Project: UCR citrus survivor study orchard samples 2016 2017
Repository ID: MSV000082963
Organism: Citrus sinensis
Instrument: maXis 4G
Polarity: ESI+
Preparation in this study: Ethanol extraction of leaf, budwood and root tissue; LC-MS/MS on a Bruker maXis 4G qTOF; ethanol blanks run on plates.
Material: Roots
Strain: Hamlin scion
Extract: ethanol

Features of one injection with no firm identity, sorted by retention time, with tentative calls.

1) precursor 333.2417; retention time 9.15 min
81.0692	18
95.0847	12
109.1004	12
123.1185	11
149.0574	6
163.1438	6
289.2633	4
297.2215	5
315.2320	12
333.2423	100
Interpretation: Ion formula C21H33O3+; adduct and structure open.

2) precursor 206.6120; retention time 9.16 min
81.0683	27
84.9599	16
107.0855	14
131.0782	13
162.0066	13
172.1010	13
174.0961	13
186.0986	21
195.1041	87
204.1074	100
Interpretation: No annotation.

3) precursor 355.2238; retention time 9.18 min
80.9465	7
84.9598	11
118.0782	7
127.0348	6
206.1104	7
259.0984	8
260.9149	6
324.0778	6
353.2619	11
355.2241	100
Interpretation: Tentative composition C21H32NaO3+. Another ion of the same compound would help confirm this.

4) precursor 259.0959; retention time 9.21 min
189.0552	7	C11H9O3+
205.0494	6	C11H9O4+
213.0555	3	C13H9O3+
217.0493	9	C12H9O4+
217.0846	5	C13H13O3+
227.0728	6
229.0489	16	C13H9O4+
243.0614	3
252.9471	3
259.0961	100	C15H15O4+ (precursor)
Interpretation: Likely formula C15H14O4 ([M+H]+, ion C15H15O4+). (p = 0.86).
Structure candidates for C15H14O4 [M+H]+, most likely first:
  Xanthoxyletin, COc1c2c(cc3oc(=O)ccc13)OC(C)(C)C=C2: 0.24
  5-Methoxyseselin, COc1cc2c(c3oc(=O)ccc13)C=CC(C)(C)O2: 0.07
  none of these: 0.69

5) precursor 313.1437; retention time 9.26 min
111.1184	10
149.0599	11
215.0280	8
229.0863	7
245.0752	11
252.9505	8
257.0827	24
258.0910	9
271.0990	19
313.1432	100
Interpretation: Likely formula C19H20O4 ([M+H]+, ion C19H21O4+).

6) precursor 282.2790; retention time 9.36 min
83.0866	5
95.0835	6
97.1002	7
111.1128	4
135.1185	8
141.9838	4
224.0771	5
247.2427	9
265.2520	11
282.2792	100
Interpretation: Likely the lipid FA 18:1 amide (C18H35NO, [M+H]+).

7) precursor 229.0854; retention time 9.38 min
131.0495	3	C9H7O+
147.0423	3
159.0443	3	C10H7O2+
175.0388	13	C10H7O3+
176.0440	4
187.0400	7	C11H7O3+
200.0446	3
213.0523	7
214.0637	4
229.0860	100	C14H13O3+ (precursor)
Interpretation: Likely formula C14H12O3 ([M+H]+, ion C14H13O3+). Class: Coumarins and derivatives. A better scan would help confirm this. (p = 0.80).
Structure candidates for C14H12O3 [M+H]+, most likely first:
  Seselin, CC1(C)C=Cc2c(ccc3ccc(=O)oc23)O1: 0.08
  angenomalin, C=C(C)C1Cc2c(ccc3ccc(=O)oc23)O1: 0.07
  none of these: 0.85

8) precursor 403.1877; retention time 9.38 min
185.0083	3
259.0956	5
265.1169	3
306.0943	4
306.6871	4
334.1140	38
335.1254	52	C19H20NaO4+
335.7966	3
336.1270	8
403.1877	100	C24H28NaO4+ (precursor)
Interpretation: Likely formula C24H28O4 ([M+Na]+, ion C24H28NaO4+). Class: Coumarins and derivatives. Another ion of the same compound would help confirm this. (p = 0.81)

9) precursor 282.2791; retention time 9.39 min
83.0849	4	C6H11+
97.1009	4	C7H13+
114.0895	3
128.1080	3	C7H14NO+
135.1164	3	C10H15+
149.1331	3	C11H17+
163.1473	3
247.2411	7	C18H31+
265.2516	10	C18H33O+
282.2787	100	C18H36NO+ (precursor)
Interpretation: A weak lead: FA 18:1 amide, C18H35NO, [M+H]+. (p = 0.55)

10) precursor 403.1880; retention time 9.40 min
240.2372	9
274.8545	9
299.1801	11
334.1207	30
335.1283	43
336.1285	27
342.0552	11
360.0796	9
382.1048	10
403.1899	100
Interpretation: Tentative composition C24H28NaO4+. A better scan would help confirm this.

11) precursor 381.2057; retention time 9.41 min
215.0332	7	C12H7O4+
229.0462	3
245.0792	5	C14H13O4+
257.0803	45	C15H13O4+
258.0834	6
271.0931	9
297.1120	4
313.1429	100	C19H21O4+
314.1465	19
381.2061	14	C24H29O4+ (precursor)
Interpretation: Tentative composition C24H29O4+. A better scan would help confirm this. (p = 0.78)

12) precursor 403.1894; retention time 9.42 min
137.0168	5
267.9754	5
312.9678	5
334.1161	25
335.1244	38	C19H20NaO4+
353.1805	5
369.0131	6
369.8354	7
387.4522	7
403.1876	100	C24H28NaO4+ (precursor)
Interpretation: Likely formula C24H28O4 ([M+Na]+, ion C24H28NaO4+). A better scan would help confirm this. (p = 0.88).
Structure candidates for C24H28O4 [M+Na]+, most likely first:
  Ponfolin, C=CC(C)(C)Oc1c2c(c(C(C)(C)C=C)c3oc(=O)ccc13)OC(C)(C)C=C2: 0.21
  Clausarin, C=CC(C)(C)c1cc2c(O)c3c(c(C(C)(C)C=C)c2oc1=O)OC(C)(C)C=C3: 0.03
  none of these: 0.76

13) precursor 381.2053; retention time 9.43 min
215.0332	8	C12H7O4+
215.0714	4	C13H11O3+
229.0828	2
242.0542	3
257.0797	48	C15H13O4+
258.0805	9
271.0954	6	C16H15O4+
313.1442	100	C19H21O4+
314.1440	23
381.2035	8	C24H29O4+ (precursor)
Interpretation: Likely formula C24H28O4 ([M+H]+, ion C24H29O4+). Class: Coumarins and derivatives. (p = 0.86).
Structure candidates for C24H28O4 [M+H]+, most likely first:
  Ponfolin, C=CC(C)(C)Oc1c2c(c(C(C)(C)C=C)c3oc(=O)ccc13)OC(C)(C)C=C2: 0.48
  Clausarin, C=CC(C)(C)c1cc2c(O)c3c(c(C(C)(C)C=C)c2oc1=O)OC(C)(C)C=C3: 0.06
  none of these: 0.46

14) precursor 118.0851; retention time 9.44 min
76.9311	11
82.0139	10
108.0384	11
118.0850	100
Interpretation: Tentative composition C5H12NO2+. A better scan would help confirm this.

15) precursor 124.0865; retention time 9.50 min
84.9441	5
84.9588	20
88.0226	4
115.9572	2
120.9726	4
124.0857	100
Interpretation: Tentative composition C6H10N3+. A better scan would help confirm this.

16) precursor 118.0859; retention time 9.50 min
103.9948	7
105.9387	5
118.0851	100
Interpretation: Tentative composition C5H12NO2+. A better scan would help confirm this.

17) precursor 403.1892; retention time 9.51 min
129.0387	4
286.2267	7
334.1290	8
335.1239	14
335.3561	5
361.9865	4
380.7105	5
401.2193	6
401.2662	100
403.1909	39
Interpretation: Tentative composition C24H28NaO4+. A better scan would help confirm this. Some main peaks are unassigned, so the spectrum may be mixed.

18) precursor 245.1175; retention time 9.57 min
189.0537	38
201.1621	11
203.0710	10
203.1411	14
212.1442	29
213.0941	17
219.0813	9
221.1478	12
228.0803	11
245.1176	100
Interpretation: Tentative composition C15H17O3+.

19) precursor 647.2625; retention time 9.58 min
225.0590	4	C7H13O8+
268.0679	7
342.3679	4
402.1273	6
402.1788	20
403.1868	67
404.1904	15
405.1887	7
578.1901	4
647.2648	100	C38H40NaO8+ (precursor)
Interpretation: Likely formula C38H40O8 ([M+Na]+, ion C38H40NaO8+). Class: Coumarins and derivatives. A better scan would help confirm this. (p = 0.91).
Structure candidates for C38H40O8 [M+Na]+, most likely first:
  C=CC(C)(C)c1cc2c(OC3c4c(ccc5ccc(=O)oc45)OC(C)(C)C3O)c3c(c(C(C)(C)C=C)c2oc1=O)OC(C)(C)C=C3: 0.27
  none of these: 0.73

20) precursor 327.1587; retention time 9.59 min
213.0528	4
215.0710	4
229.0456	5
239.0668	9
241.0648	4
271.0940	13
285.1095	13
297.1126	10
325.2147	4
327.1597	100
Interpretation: Ion formula C20H23O4+; adduct and structure open.

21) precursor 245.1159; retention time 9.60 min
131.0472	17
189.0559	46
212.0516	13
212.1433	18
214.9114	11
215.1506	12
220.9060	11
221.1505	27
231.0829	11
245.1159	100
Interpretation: [M+H]+ of C15H16O3; a weak lead is Osthole, COc1ccc2ccc(=O)oc2c1CC=C(C)C or something close to it.

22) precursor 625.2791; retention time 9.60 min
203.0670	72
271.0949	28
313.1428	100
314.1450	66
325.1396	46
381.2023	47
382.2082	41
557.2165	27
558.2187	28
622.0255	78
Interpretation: Ion formula C38H41O8+; adduct and structure open. A better scan would help confirm this. Some main peaks are unassigned, so the spectrum may be mixed.

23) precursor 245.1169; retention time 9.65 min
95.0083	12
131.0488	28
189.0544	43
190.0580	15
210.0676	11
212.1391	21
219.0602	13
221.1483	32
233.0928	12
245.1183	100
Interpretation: [M+H]+ of C15H16O3; a weak lead is Osthole, COc1ccc2ccc(=O)oc2c1CC=C(C)C or something close to it.

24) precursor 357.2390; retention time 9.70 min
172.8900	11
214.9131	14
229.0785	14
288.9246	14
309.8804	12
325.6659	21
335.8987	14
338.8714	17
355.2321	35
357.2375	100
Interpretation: Ion formula C21H34NaO3+; adduct and structure open. Another ion of the same compound would help confirm this. Some main peaks are unassigned, so the spectrum may be mixed.

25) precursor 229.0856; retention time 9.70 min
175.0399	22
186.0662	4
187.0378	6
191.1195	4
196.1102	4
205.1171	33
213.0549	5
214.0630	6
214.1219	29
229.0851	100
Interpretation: Tentative composition C14H13O3+.

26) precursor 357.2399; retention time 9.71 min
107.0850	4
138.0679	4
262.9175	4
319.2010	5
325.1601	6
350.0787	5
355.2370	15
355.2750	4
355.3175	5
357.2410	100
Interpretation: Ion formula C21H34NaO3+; adduct and structure open. Another ion of the same compound would help confirm this.

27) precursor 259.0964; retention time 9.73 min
171.0792	2	C12H11O+
177.0566	3
201.0577	6
205.0501	10	C11H9O4+
217.0534	8
227.0696	8	C14H11O3+
229.0501	14	C13H9O4+
230.0486	3
231.0664	2	C13H11O4+
259.0963	100	C15H15O4+ (precursor)
Interpretation: Likely formula C15H14O4 ([M+H]+, ion C15H15O4+). (p = 0.84).
Structure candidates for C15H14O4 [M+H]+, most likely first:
  Xanthoxyletin, COc1c2c(cc3oc(=O)ccc13)OC(C)(C)C=C2: 0.24
  5-Methoxyseselin, COc1cc2c(c3oc(=O)ccc13)C=CC(C)(C)O2: 0.07
  none of these: 0.69

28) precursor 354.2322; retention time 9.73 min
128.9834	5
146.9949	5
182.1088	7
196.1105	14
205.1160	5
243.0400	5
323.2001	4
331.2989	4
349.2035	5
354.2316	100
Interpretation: Unknown.

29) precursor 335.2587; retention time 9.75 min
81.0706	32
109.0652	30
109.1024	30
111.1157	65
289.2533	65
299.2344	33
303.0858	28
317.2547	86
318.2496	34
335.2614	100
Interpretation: Mass differences fit CH2O2 to 289.2533. By mass alone: 111.1157 C8H15+, 109.1024 C8H13+, 81.0706 C6H9+.

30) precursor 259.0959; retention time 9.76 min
189.0481	3
190.0598	2
202.0228	4
205.0472	6
217.0505	5	C12H9O4+
227.0695	4	C14H11O3+
229.0489	17	C13H9O4+
243.0638	3	C14H11O4+
244.0733	6
259.0956	100	C15H15O4+ (precursor)
Interpretation: Likely formula C15H14O4 ([M+H]+, ion C15H15O4+). Class: Coumarins and derivatives. (p = 0.89).
Structure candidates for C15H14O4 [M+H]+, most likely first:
  Xanthoxyletin, COc1c2c(cc3oc(=O)ccc13)OC(C)(C)C=C2: 0.09
  5-Methoxyseselin, COc1cc2c(c3oc(=O)ccc13)C=CC(C)(C)O2: 0.04
  Alloxanthoxyletin, COc1cc2oc(=O)ccc2c2c1C=CC(C)(C)O2: 0.03
  none of these: 0.84
